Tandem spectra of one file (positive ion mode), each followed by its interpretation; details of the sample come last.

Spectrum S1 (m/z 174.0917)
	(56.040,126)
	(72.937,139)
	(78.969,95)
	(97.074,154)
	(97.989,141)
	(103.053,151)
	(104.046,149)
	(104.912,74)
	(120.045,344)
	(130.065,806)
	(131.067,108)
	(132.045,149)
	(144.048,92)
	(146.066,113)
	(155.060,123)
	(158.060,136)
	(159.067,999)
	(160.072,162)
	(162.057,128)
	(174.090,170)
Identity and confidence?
C11H12NO+; most likely C11H11NO as [M+H]+. No structure assigned. RT = 198 s.
Assigned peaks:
- 174.090 precursor
- 158.060 C10H8NO+ loss of CH4
- 130.065 C9H8N+ loss of C2H4O
- 120.045 C7H6NO+ loss of C4H6
- 103.053 C8H7+ loss of C3H5NO
Ranked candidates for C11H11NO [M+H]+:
- 8-Methoxy-2-methylquinoline, COc1cccc2ccc(C)nc12 (0.11)
- 5,7-dimethylquinolin-6-ol, Cc1cc2ncccc2c(C)c1O (0.07)
- not listed (0.82)

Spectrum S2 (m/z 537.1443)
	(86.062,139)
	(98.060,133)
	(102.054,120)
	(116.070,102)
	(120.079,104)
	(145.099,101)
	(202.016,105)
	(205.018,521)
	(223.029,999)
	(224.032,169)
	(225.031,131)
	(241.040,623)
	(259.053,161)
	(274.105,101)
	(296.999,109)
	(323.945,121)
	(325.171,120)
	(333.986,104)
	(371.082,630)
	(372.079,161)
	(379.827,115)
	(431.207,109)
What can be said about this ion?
Small ions: 116.070 C5H10NO2+, 102.054 C4H8NO2+. RT = 199 s

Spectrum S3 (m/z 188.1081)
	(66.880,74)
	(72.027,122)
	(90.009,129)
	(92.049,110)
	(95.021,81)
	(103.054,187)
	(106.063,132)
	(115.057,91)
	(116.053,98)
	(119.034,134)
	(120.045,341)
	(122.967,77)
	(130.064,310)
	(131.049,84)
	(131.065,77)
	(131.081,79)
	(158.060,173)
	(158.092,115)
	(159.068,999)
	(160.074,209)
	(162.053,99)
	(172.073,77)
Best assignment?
C12H14NO+; most likely C12H13NO as [M+H]+. No structure assigned. RT = 205 s.
Assigned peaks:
- 158.060 C10H8NO+ loss of C2H6
- 131.049 C9H7O+ loss of C3H7N
- 130.064 C9H8N+ loss of C3H6O
- 120.045 C7H6NO+ loss of C5H8
- 103.054 C8H7+ loss of C4H7NO
- 92.049 C6H6N+ loss of C6H8O
Ranked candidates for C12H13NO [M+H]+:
- 2-propylquinolin-4-ol, CCCc1cc(=O)c2ccccc2[nH]1 (0.18)
- not listed (0.82)

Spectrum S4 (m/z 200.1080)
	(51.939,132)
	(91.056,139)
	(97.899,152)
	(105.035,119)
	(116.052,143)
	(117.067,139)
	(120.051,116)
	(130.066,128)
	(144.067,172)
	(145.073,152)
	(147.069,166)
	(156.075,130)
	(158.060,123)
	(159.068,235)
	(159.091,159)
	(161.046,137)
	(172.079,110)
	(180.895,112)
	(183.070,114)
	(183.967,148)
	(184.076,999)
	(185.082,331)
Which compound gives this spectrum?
Neutral losses: C3H6 to 158.060. Ranked ion formulas (unconfirmed): C13H14NO+ (score 0.81, explains 33%). If right, neutral C13H13NO, [M+H]+. Under C13H14NO+: assigned ions: 184.076 C12H10NO+, 158.060 C10H8NO+, 130.066 C9H8N+. RT = 223 s

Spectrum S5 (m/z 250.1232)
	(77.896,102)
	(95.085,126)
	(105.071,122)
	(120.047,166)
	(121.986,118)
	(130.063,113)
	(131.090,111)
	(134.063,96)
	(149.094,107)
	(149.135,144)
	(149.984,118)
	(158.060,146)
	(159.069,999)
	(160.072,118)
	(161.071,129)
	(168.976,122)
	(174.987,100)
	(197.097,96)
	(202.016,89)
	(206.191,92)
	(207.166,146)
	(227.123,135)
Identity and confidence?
Ion formula probably C17H16NO+. Some main peaks are unassigned, so the spectrum may be mixed. RT = 276 s

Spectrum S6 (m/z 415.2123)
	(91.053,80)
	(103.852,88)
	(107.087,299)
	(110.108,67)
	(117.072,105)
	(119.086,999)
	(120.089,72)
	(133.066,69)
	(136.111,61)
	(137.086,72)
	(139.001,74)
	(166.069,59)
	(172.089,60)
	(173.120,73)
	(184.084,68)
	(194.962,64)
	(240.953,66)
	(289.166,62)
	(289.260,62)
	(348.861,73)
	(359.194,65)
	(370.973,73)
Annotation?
C24H31O6+; most likely C24H30O6 as [M+H]+. No structure assigned. RT = 363 s.
Assigned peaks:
- 289.166 C14H25O6+ loss of C10H6
- 119.086 C9H11+
- 91.053 C7H7+

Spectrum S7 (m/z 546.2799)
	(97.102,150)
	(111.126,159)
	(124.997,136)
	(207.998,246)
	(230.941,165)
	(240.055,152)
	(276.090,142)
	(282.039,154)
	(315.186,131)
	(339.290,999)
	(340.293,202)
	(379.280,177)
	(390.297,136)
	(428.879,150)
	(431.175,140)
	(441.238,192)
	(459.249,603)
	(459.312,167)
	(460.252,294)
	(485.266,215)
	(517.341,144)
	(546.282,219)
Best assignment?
Probably LPS 18:1, C24H46NO9P, as [M+Na]+. RT = 409 s.
Assigned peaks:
- 546.282 precursor
- 485.266 C23H43NaO7P+ loss of CH3NO2
- 390.297 C22H41NNaO3+ loss of C2H5O6P
- 339.290 C21H39O3+
- 97.102 C7H13+

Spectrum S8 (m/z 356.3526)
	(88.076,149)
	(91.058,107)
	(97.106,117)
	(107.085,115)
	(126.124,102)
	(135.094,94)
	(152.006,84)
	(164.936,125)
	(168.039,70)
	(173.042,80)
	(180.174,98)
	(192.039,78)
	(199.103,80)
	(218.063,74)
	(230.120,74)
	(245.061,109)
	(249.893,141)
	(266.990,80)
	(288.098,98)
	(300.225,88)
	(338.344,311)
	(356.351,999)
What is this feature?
Ion formula probably C22H46NO2+. RT = 428 s

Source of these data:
Organism listed for the study: Homo sapiens
Instrument: maXis
Preparation in this study: Sputum-derived communities cultured in tubes, sectioned by depth, extracted with solvent; LC-MS/MS on a Bruker maXis.
This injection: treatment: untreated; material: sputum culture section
Project: 3D WinCF Tubes
